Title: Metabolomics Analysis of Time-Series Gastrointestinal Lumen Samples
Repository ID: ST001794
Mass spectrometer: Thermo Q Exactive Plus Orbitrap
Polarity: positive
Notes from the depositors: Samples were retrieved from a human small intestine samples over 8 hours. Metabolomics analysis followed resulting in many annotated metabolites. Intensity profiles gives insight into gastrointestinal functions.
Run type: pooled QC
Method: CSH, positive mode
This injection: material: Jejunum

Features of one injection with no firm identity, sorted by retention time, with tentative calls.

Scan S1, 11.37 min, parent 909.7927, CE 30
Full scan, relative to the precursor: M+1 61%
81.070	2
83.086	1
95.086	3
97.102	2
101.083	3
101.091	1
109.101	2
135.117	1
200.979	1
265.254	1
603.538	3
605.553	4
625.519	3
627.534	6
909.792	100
C57H106NaO6+; most likely C57H106O6 as [M+Na]+. No structure assigned.
Assigned peaks: 81.070 C6H9+; 83.086 C6H11+; 95.086 C7H11+; 97.102 C7H13+; 109.101 C8H13+; 135.117 C10H15+; 265.254 C18H33O+; 603.538 C39H71O4+; 605.553 C39H73O4+; 625.519 C39H70NaO4+; 627.534 C39H72NaO4+; 909.792 precursor

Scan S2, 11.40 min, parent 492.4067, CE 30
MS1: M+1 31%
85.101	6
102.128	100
Tentatively CCCCCCNC(=O)CCC(C)C1CCC2C3C(O)CC4CC(O)CCC4(C)C3CC(O)C12C (C30H53NO4, [M+H]+).
Candidates for C30H53NO4 [M+H]+, with the chance of each: CCCCCCNC(=O)CCC(C)C1CCC2C3C(O)CC4CC(O)CCC4(C)C3CC(O)C12C: 0.51; CCCCCCNC(=O)CCC(C)C1CCC2C3C(O)C(O)C4CC(O)CCC4(C)C3CCC12C (in silico): 0.04; something else: 0.45
Assigned peaks: 85.101 C6H13+; 102.128 C6H16N+

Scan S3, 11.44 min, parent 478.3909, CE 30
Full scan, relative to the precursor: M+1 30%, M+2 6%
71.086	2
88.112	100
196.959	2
The ion is C29H52NO4+. Likely class: Steroids and steroid derivatives.
Assigned peaks: 88.112 C5H14N+

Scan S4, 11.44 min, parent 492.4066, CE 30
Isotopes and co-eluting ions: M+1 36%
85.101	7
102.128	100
Ion formula probably C30H54NO4+.
Assigned peaks: 85.101 C6H13+

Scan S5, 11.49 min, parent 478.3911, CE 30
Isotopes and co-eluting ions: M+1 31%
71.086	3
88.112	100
Ion formula probably C29H52NO4+.
Assigned peaks: 88.112 C5H14N+

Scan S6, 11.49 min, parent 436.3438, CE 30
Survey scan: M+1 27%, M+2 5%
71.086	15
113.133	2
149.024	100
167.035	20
C26H46NO4+; most likely C26H42O4 as [M+NH4]+. No structure assigned. Likely class: Benzene and substituted derivatives.
Candidates for C26H42O4 [M+NH4]+, with the chance of each: Dinonyl phthalate, CCCCCCCCCOC(=O)c1ccccc1C(=O)OCCCCCCCCC: 0.11; Octyl decyl phthalate, CCCCCCCCCCOC(=O)c1ccccc1C(=O)OCCCCCCCC: 0.05; 1-O-heptyl 2-O-undecyl benzene-1,2-dicarboxylate, CCCCCCCCCCCOC(=O)c1ccccc1C(=O)OCCCCCCC: 0.04; bis(2-ethylheptyl) benzene-1,2-dicarboxylate, CCCCCC(CC)COC(=O)c1ccccc1C(=O)OCC(CC)CCCCC: 0.03; something else: 0.77
Assigned peaks: 71.086 C5H11+; 149.024 C8H5O3+; 167.035 C8H7O4+

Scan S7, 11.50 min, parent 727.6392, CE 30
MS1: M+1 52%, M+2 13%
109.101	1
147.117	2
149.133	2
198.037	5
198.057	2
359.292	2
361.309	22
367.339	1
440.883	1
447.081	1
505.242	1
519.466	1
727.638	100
[M+Na]+ of C49H84O2; a weak lead is SE 27:2/22:1, CCCCCCCCC=CCCCCCCCCCCCC(=O)OC1CCC2(C)C(=CCC3C2CCC2(C)C(C(C)CCC=C(C)C)CCC32)C1 or something close to it. This scan alone may not settle the call.
Candidates for C49H84O2 [M+Na]+, with the chance of each: SE 27:2/22:1, CCCCCCCCC=CCCCCCCCCCCCC(=O)OC1CCC2(C)C(=CCC3C2CCC2(C)C(C(C)CCC=C(C)C)CCC32)C1: 0.68; something else: 0.32
Assigned peaks: 109.101 C8H13+; 147.117 C11H15+; 149.133 C11H17+; 361.309 C22H42NaO2+; 727.638 precursor

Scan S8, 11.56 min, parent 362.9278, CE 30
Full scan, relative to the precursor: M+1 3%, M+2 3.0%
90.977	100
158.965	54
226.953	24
Likely inorganic or metal-containing ion.
